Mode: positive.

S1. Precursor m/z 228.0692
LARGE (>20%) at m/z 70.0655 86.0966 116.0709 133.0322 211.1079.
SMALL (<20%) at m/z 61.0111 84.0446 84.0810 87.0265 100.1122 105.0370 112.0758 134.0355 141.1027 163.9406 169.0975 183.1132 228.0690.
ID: Tentative composition C10H14NO3S+. Another ion of the same compound would help confirm this. Eluted at 0.7 min.
Peak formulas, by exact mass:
- 228.0690 = precursor
- 133.0322 = C5H9O2S+ (loss of C5H5NO)
- 116.0709 = C5H10NO2+
- 105.0370 = C4H9OS+
- 87.0265 = C4H7S+
- 84.0446 = C4H6NO+
- 70.0655 = C4H8N+
- 61.0111 = C2H5S+

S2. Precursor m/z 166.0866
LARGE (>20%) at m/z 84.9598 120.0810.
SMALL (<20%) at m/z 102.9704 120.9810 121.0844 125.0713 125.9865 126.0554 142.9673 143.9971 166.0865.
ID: Ion formula C9H12NO2+; adduct and structure open. Some main peaks are unassigned, so the spectrum may be mixed. Eluted at 0.7 min.

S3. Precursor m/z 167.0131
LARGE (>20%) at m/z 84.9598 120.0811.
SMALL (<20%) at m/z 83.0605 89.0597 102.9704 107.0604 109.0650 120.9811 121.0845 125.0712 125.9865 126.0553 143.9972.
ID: Reads as calcium adduct ion (CaC5H7N2O2+). Eluted at 0.7 min.

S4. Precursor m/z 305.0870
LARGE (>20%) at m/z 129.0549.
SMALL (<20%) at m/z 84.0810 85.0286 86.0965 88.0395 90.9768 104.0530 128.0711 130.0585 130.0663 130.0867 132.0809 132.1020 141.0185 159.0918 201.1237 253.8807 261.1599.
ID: Ion C12H17O9+, likely [M+H]+ of C12H16O9; structure open. Eluted at 0.7 min.
Chance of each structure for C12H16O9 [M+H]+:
- CC1=C(OC2OC(C(=O)O)C(O)C(O)C2O)C(=O)C(C)O1 (in silico), p=13%
- other, p=87%
Peak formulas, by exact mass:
- 141.0185 = C6H5O4+
- 129.0549 = C6H9O3+

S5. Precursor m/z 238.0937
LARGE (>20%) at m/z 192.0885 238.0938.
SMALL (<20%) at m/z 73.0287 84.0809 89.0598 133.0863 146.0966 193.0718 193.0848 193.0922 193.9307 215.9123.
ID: Tentative composition C9H12N5O3+. Eluted at 0.7 min.
Chance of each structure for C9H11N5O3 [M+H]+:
- Sepiapterin, CC(O)C(=O)C1=Nc2c([nH]c(N)nc2=O)NC1, p=33%
- other, p=67%
Peak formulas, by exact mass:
- 238.0938 = precursor
- 192.0885 = C8H10N5O+ (loss of CH2O2)
- 89.0598 = C4H9O2+

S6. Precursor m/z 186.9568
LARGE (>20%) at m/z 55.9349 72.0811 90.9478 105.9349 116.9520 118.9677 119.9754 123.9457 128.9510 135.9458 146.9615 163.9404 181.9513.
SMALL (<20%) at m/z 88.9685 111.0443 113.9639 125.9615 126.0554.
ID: Reads as inorganic or metal-containing ion. Eluted at 0.7 min.

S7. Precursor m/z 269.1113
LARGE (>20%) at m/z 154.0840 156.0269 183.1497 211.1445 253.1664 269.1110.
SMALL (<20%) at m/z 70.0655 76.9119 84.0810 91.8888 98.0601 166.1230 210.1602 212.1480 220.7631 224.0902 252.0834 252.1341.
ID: Ion C10H18N2NaO5+, likely [M+Na]+ of C10H18N2O5; structure open. Some main peaks are unassigned, so the spectrum may be mixed. Eluted at 0.7 min.

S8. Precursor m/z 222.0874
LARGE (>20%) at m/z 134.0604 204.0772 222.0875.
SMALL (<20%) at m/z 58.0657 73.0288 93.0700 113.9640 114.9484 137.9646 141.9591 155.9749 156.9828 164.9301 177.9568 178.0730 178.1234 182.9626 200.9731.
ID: Tentative composition C10H12N3O3+. This spectrum alone may not be enough to confirm it. Eluted at 0.7 min.
Chance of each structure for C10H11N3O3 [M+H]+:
- phorbatopsin B, NC1=NC(=O)C(C(O)c2ccc(O)cc2)N1, p=12%
- other, p=88%
Peak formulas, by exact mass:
- 222.0875 = precursor
- 204.0772 = C10H10N3O2+ (loss of H2O)
- 134.0604 = C8H8NO+ (loss of C2H4N2O2)
- 93.0700 = C7H9+
- 73.0288 = C3H5O2+
- 58.0657 = C3H8N+

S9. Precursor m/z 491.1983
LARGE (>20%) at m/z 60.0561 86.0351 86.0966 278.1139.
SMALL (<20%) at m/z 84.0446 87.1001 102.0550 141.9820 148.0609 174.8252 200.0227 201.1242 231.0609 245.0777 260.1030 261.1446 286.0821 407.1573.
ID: Ion C19H31N4O11+, likely [M+H]+ of C19H30N4O11; structure open. Eluted at 0.7 min.
Chance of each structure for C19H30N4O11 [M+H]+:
- CC(C)CC(NC(=O)C(CC(=O)O)NC(=O)C(N)CC(=O)O)C(=O)NC(CCC(=O)O)C(=O)O (in silico), p=14%
- other, p=86%
Peak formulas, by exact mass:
- 278.1139 = C13H16N3O4+
- 261.1446 = C11H21N2O5+
- 260.1030 = C13H14N3O3+
- 245.0777 = C9H13N2O6+
- 231.0609 = C8H11N2O6+
- 201.1242 = C9H17N2O3+
- 148.0609 = C5H10NO4+
- 102.0550 = C4H8NO2+
- 86.0966 = C5H12N+
- 84.0446 = C4H6NO+

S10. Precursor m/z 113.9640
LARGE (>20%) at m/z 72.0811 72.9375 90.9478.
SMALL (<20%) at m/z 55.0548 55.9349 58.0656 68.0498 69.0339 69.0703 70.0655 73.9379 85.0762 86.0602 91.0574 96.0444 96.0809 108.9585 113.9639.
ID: Reads as iron adduct ion (FeC2H4NO+). A better scan would help confirm this. Eluted at 0.8 min.

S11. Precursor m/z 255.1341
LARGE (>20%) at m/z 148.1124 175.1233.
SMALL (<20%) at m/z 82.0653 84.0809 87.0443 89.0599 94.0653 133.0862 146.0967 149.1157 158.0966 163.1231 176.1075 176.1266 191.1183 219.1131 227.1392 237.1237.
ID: Tentatively pyrraline, NC(CCCCn1c(C=O)ccc1CO)C(=O)O (C12H18N2O4, [M+H]+). Class: Carboxylic acids and derivatives. Eluted at 0.8 min.
Chance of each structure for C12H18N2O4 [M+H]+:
- pyrraline, NC(CCCCn1c(C=O)ccc1CO)C(=O)O, p=69%
- NC(CCCCc1cc(CO)[nH]c1C=O)C(=O)O, p=4%
- other, p=27%
Peak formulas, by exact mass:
- 237.1237 = C12H17N2O3+ (loss of H2O)
- 219.1131 = C12H15N2O2+ (loss of 2 H2O)
- 176.1075 = C11H14NO+ (loss of CH5NO3)
- 175.1233 = C11H15N2+ (loss of CH4O4)
- 163.1231 = C10H15N2+ (loss of C2H4O4)
- 158.0966 = C11H12N+ (loss of CH7NO4)
- 148.1124 = C10H14N+
- 94.0653 = C6H8N+
- 89.0599 = C4H9O2+
- 84.0809 = C5H10N+
- 82.0653 = C5H8N+

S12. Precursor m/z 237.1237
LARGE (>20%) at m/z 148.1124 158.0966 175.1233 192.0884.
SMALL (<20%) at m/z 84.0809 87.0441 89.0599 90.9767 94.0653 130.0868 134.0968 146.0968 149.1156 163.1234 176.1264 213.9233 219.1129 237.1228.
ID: Tentative composition C12H17N2O3+. Eluted at 0.8 min.
Chance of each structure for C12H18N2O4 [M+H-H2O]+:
- pyrraline, NC(CCCCn1c(C=O)ccc1CO)C(=O)O, p=23%
- other, p=77%
Peak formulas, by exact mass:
- 237.1228 = precursor
- 219.1129 = C12H15N2O2+ (loss of H2O)
- 175.1233 = C11H15N2+ (loss of CH2O3)
- 163.1234 = C10H15N2+ (loss of C2H2O3)
- 158.0966 = C11H12N+ (loss of CH5NO3)
- 148.1124 = C10H14N+ (loss of C2H3NO3)
- 146.0968 = C10H12N+ (loss of C2H5NO3)
- 134.0968 = C9H12N+
- 130.0868 = C6H12NO2+
- 94.0653 = C6H8N+
- 87.0441 = C4H7O2+
- 84.0809 = C5H10N+

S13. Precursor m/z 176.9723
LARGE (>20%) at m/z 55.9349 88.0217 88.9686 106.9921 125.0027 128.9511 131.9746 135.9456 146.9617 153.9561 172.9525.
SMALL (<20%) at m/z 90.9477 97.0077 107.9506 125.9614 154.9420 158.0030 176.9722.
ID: Reads as inorganic or metal-containing ion. Eluted at 0.8 min.

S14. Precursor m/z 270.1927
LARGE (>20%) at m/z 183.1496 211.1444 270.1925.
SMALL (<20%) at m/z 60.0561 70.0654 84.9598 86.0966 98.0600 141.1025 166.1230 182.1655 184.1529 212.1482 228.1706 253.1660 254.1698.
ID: [M+H]+ of C12H23N5O2; a weak lead is cyclo(L-Leu-Arg), CC(C)CC1NC(=O)C(CCCNC(=N)N)NC1=O or something close to it. Eluted at 0.8 min.
Chance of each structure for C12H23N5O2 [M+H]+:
- cyclo(L-Leu-Arg), CC(C)CC1NC(=O)C(CCCNC(=N)N)NC1=O, p=36%
- CCC(C)C1NC(=O)C(CCCNC(=N)N)NC1=O (in silico), p=8%
- other, p=56%
Peak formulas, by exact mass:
- 270.1925 = precursor
- 253.1660 = C12H21N4O2+ (loss of NH3)
- 211.1444 = C11H19N2O2+ (loss of CH5N3)
- 183.1496 = C10H19N2O+ (loss of C2H5N3O)
- 182.1655 = C10H20N3+ (loss of C2H4N2O2)
- 98.0600 = C5H8NO+

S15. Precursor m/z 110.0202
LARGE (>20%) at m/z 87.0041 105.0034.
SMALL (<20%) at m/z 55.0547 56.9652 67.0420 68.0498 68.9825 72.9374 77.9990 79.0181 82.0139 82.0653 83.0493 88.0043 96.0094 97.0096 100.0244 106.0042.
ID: Reads as magnesium adduct ion (MgC2H4N3O+). Eluted at 0.8 min.

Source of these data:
Sample origin: Mus musculus
Acquired on: Q Exactive
This injection: treatment: mono-colonized with Lactobacillus gasseri; material: feces
Data set: Mono-Colonized GF Reporter Mice
Repository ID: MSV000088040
